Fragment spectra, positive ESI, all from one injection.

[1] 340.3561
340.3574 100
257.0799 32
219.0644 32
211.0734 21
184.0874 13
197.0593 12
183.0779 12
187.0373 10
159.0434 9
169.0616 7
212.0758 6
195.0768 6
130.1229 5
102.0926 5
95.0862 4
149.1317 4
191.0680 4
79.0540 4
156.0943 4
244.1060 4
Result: Ion formula C22H46NO+; adduct and structure open. A better scan would help confirm this. Observed at 618 s.

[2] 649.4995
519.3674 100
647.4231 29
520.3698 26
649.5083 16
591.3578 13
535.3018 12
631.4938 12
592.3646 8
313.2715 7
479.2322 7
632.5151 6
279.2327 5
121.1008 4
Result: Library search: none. Formula candidates: C39H69O7+ 0.18. Observed at 655 s.

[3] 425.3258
121.1003 100 C9H13+
95.0852 86 C7H11+
133.1008 85 C10H13+
135.1166 79 C10H15+
109.1004 77 C8H13+
287.2729 69 C21H35+
93.0695 61 C7H9+
147.1144 59
107.0852 57 C8H11+
161.1313 54 C12H17+
81.0698 54 C6H9+
105.0690 44 C8H9+
149.1316 37 C11H17+
119.0850 35 C9H11+
175.1464 33 C13H19+
79.0542 31 C6H7+
191.1792 23 C14H23+
123.1163 22 C9H15+
91.0543 22 C7H7+
163.1468 21 C12H19+
122.1046 19
177.1636 18 C13H21+
137.1320 18 C10H17+
205.1925 17 C15H25+
151.1470 17 C11H19+
189.1614 14 C14H21+
67.0552 13
305.2832 13 C21H37O+
83.0842 13 C6H11+
288.2757 12
231.2099 11 C17H27+
96.0877 11
203.1770 10 C15H23+
233.2221 9
217.1944 8 C16H25+
143.0704 7 C7H11O3+
Result: Likely formula C25H44O5 ([M+H]+, ion C25H45O5+). Confidence 0.76. Observed at 542 s.

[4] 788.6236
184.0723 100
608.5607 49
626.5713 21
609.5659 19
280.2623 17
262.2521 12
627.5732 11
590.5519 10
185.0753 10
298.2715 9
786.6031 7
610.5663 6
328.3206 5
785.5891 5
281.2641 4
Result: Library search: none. No confident formula. Neutral losses: C6H10O5 to 626.5713, C6H12O6 to 608.5607. Observed at 643 s.

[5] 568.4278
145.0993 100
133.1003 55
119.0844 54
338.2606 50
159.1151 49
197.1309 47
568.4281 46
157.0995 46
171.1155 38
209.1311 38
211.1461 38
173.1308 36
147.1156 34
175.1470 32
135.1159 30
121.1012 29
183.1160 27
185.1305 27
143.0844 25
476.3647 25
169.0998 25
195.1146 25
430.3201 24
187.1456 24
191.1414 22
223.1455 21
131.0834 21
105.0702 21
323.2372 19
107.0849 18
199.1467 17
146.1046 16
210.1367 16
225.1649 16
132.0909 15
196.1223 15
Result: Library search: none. Formula candidates: C31H58N3O6+ 0.09. Fragments with one fitting formula: 171.1155 C13H15+, 169.0998 C13H13+, 147.1156 C11H15+, 143.0844 C11H11+, 135.1159 C10H15+, 133.1003 C10H13+, 121.1012 C9H13+, 119.0844 C9H11+, 107.0849 C8H11+, 105.0702 C8H9+. Observed at 579 s.

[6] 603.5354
603.5349 100 C39H71O4+ precursor
601.5228 37
135.1161 26 C10H15+
95.0851 15 C7H11+
265.2524 15 C18H33O+
123.1166 9 C9H15+
109.0996 9 C8H13+
83.0858 8 C6H11+
149.1281 8
324.2817 7 C24H36+•
163.1487 7
309.3268 7
81.0702 7 C6H9+
310.3103 6
266.2541 6
341.3183 6 C25H41+
137.1310 5 C10H17+
151.1453 5
247.2402 5 C18H31+
133.0983 5
111.1170 5 C8H15+
121.1002 5 C9H13+
Result: Ion formula C39H71O4+; adduct and structure open. Class: Glycerolipids. Confidence 0.95. Observed at 663 s.

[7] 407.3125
407.3121 100 C25H43O4+ precursor
107.0862 10
121.0994 9 C9H13+
93.0697 9 C7H9+
91.0534 6 C7H7+
81.0711 6
95.0860 5 C7H11+
133.1027 5
135.1179 4
123.1145 4
119.0852 4 C9H11+
79.0541 3 C6H7+
161.1305 3 C12H17+
Result: Ion formula probably C25H43O4+. Confidence 0.85. Observed at 539 s.
Structure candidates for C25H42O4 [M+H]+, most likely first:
12% Methyl Deoxycholate, COC(=O)CCC(C)C1CCC2C3CCC4CC(O)CCC4(C)C3CC(O)C12C
88% not listed

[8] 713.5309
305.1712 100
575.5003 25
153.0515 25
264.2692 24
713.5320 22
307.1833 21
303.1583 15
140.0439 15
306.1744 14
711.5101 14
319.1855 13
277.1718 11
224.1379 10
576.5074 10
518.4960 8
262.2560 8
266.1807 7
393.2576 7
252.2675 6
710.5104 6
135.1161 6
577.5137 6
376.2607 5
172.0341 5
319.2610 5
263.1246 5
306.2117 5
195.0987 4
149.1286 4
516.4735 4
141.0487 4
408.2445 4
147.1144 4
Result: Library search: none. No confident formula. Fragments with one fitting formula: 140.0439 C5H6N3O2+, 135.1161 C10H15+. Observed at 614 s.

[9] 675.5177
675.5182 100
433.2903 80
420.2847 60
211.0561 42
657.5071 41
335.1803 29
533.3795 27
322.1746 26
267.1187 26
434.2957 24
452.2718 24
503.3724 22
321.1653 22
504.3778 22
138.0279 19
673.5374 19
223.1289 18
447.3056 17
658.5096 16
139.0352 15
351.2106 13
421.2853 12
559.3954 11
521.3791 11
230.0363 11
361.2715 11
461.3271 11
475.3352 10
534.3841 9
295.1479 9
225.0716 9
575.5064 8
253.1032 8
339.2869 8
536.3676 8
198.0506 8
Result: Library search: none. Formula candidates: C39H72NaO7+ 0.11. Neutral losses: H2O to 657.5071. Fragments with one fitting formula: 138.0279 C5H4N3O2+. Observed at 654 s.

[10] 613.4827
613.4825 100 C39H65O5+ precursor
335.2573 44 C21H35O3+
261.2201 25 C18H29O+
135.1145 17
147.1160 17 C11H15+
121.1010 17 C9H13+
109.1017 17 C8H13+
595.4699 15 C39H63O4+
337.2732 15 C21H37O3+
161.1309 14 C12H17+
95.0851 12 C7H11+
149.1310 12 C11H17+
259.2036 12 C18H27O+
336.2607 12
133.1011 11 C10H13+
93.0699 11 C7H9+
159.1161 10 C12H15+
173.1306 10 C13H17+
145.0998 9 C11H13+
333.2408 9 C21H33O3+
131.0845 9 C10H11+
187.1461 9 C14H19+
521.4321 9 C36H57O2+
107.0857 9 C8H11+
119.0846 9 C9H11+
163.1465 9 C12H19+
596.4747 8 C39H64O4+•
123.1161 8 C9H15+
175.1466 8 C13H19+
81.0695 7 C6H9+
189.1621 6 C14H21+
287.2345 5 C20H31O+
243.2110 5 C18H27+
539.4443 5 C36H59O3+
263.2343 5 C18H31O+
529.3849 5 C33H53O5+
Result: Likely formula C39H64O5 ([M+H]+, ion C39H65O5+). Confidence 0.93. Observed at 576 s.

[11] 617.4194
257.1523 100 C17H21O2+
540.0064 45
285.1472 23 C18H21O3+
163.0370 23 C9H7O3+
258.1568 21
317.1731 20 C19H25O4+
477.9881 18
615.5009 18
165.0540 15 C9H9O3+
557.3976 14 C38H53O3+
235.0939 14 C13H15O4+
558.0157 14
247.0940 12 C14H15O4+
393.9712 11
475.9906 11
455.9867 10
189.0894 9 C12H13O2+
201.0872 9
229.1559 8 C16H21O+
153.0543 8 C8H9O3+
558.4012 8
433.2766 8
413.9738 8
205.0471 8 C11H9O4+
337.2747 8
175.0740 7 C11H11O2+
335.2598 7
229.1224 7 C15H17O2+
109.0998 7 C8H13+
195.0636 7 C10H11O4+
217.0857 7 C13H13O3+
229.0869 6
203.0694 6 C12H11O3+
121.1005 6 C9H13+
318.1745 5
215.0705 5 C13H11O3+
Result: Ion formula probably C40H57O5+. Confidence 0.76. Observed at 592 s.

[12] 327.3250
95.0856 100 C7H11+
109.1000 56 C8H13+
81.0711 55
83.0850 21 C6H11+
97.1009 20 C7H13+
67.0551 14
137.1319 11 C10H17+
93.0679 11
121.1018 11
69.0708 9
96.0896 9
123.1159 7 C9H15+
107.0842 7 C8H11+
79.0559 7
111.1158 5 C8H15+
85.0648 4 C5H9O+
135.1161 4 C10H15+
Result: Likely formula C21H42O2 ([M+H]+, ion C21H43O2+). Confidence 0.85. Observed at 537 s.
Structure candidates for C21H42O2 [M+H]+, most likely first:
7% henicos-12-ene-1,2-diol, CCCCCCCCC=CCCCCCCCCCC(O)CO
3% 10-hydroxyhenicosan-2-one, CCCCCCCCCCCC(O)CCCCCCCC(C)=O
90% not listed

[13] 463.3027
463.3035 100 C25H44NaO6+ precursor
403.2802 36 C23H40NaO4+
404.2847 11
93.0694 7 C7H9+
135.1144 6
261.2573 6 C19H33+
121.1002 5 C9H13+
149.1306 4 C11H17+
107.0846 4 C8H11+
109.1018 3
321.2754 3
163.1443 2
91.0530 2 C7H7+
79.0546 2 C6H7+
Result: Ion formula probably C25H44NaO6+. Observed at 576 s.

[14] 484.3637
429.2978 100
121.0998 57 C9H13+
95.0851 52 C7H11+
135.1154 46 C10H15+
287.2713 39 C21H35+
109.1013 36 C8H13+
107.0854 35 C8H11+
191.1786 23 C14H23+
93.0696 23 C7H9+
149.1321 22 C11H17+
81.0682 22 C6H9+
161.1306 21 C12H17+
133.1004 21 C10H13+
175.1475 20 C13H19+
163.1463 20 C12H19+
189.1612 15
347.2926 14 C23H39O2+
147.1154 14 C11H15+
105.0673 10
91.0532 10 C7H7+
217.1933 9 C16H25+
305.2826 8 C21H37O+
123.1156 8 C9H15+
177.1635 8 C13H21+
205.1922 8
79.0540 8 C6H7+
119.0856 7 C9H11+
231.2091 7 C17H27+
288.2720 7
348.2953 7
137.1295 6
203.1742 6
96.0882 6
83.0858 5 C6H11+
Result: Likely formula C27H46O6 ([M+NH4]+, ion C27H50NO6+). Confidence 0.96. Observed at 572 s.
Structure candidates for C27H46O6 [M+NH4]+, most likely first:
6% CCCCCC=CCC=CCCCCCCCC(CC(COC(C)=O)OC(C)=O)OC(C)=O (in silico)
3% CC(=O)OCCC(CCCC1(C)C(C)CCC2(C)C(COC(C)=O)CCCC12)COC(C)=O (in silico)
91% not listed

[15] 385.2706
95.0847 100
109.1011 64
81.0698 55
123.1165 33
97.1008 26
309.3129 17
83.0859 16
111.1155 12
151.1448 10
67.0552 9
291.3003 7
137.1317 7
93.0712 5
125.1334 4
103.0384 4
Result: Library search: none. Formula candidates: C23H38NaO3+ 0.45; C25H37O3+ 0.32. Fragments with one fitting formula: 137.1317 C10H17+, 123.1165 C9H15+, 111.1155 C8H15+, 109.1011 C8H13+, 97.1008 C7H13+, 95.0847 C7H11+, 83.0859 C6H11+, 81.0698 C6H9+. Observed at 568 s.

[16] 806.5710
419.2761 100
407.3121 34
420.2802 31
806.5679 23 C44H82NNaO8P+ precursor
146.9799 15 C2H5NaO4P+
623.5024 14 C41H67O4+
747.4932 14 C41H73NaO8P+
408.3159 7
421.2836 7
748.4974 7
601.5204 6
624.5063 6
359.2548 6
Result: Ion formula probably C44H82NNaO8P+. Class: Glycerophospholipids. A better scan would help confirm this. Confidence 0.70. Observed at 555 s.

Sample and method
Source given for the study: food metagenome
Acquired on: maXis
Preparation in this study: Standard ethanol extraction of food; C18 reversed-phase UHPLC, Bruker maXis Impact QTOF, positive polarity LC-MS/MS.
Sample metadata: method: C18 UHPLC, positive mode, maXis Impact; material: Avocado_raw; extract: ethanol
Study: GFOP - Food - plate26 fruit/veg mixed
